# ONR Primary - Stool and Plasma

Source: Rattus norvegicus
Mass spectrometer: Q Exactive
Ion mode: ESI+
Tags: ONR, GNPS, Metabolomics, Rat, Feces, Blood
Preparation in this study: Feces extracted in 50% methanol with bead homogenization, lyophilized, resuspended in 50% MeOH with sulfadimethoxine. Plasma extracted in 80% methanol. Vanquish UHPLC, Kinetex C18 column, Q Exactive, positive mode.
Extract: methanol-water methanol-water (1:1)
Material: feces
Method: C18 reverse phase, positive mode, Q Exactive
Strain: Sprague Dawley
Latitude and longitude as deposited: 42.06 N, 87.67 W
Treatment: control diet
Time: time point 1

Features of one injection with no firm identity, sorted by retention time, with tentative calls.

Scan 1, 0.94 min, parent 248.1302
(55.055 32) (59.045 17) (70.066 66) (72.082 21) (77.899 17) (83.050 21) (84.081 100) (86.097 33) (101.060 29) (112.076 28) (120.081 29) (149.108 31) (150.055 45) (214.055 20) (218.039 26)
Low-mass fragments fit 112.076 C6H10NO+, 101.060 C5H9O2+, 86.097 C5H12N+, 84.081 C5H10N+, 83.050 C5H7O+, 70.066 C4H8N+.

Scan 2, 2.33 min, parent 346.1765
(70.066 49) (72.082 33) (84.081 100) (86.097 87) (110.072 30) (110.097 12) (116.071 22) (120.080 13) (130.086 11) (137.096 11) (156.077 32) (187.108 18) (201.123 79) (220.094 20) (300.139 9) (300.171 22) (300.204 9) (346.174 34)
Mass differences fit CH2O2 to 300.171. Low-mass fragments fit 156.077 C6H10N3O2+, 137.096 C9H13O+, 130.086 C6H12NO2+, 120.080 C8H10N+, 116.071 C5H10NO2+, 110.097 C7H12N+, 110.072 C5H8N3+, 86.097 C5H12N+, 84.081 C5H10N+, 70.066 C4H8N+. Candidate ion formulas, none certain: C18H24N3O4+ 0.37.

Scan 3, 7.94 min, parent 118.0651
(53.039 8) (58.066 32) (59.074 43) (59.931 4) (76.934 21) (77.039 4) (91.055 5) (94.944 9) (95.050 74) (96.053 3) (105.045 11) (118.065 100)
Ion formula C8H8N+; adduct and structure open.

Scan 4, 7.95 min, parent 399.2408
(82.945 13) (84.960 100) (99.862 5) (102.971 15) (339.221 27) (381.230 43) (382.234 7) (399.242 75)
Mass differences fit H2O to 381.230, C2H4O2 to 339.221.

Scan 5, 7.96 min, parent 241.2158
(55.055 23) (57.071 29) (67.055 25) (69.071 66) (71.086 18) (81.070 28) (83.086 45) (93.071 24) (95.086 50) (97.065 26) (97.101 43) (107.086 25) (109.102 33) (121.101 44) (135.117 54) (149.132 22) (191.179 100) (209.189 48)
C15H29O2+; most likely C15H28O2 as [M+H]+. No structure assigned. Class: Fatty Acyls. Confidence 0.77.
Peak formulas, by exact mass: m/z 55.055 C4H7+; m/z 57.071 C4H9+; m/z 67.055 C5H7+; m/z 69.071 C5H9+; m/z 71.086 C5H11+; m/z 81.070 C6H9+; m/z 83.086 C6H11+; m/z 93.071 C7H9+; m/z 95.086 C7H11+; m/z 97.065 C6H9O+; m/z 97.101 C7H13+; m/z 107.086 C8H11+; m/z 109.102 C8H13+; m/z 121.101 C9H13+; m/z 191.179 C14H23+
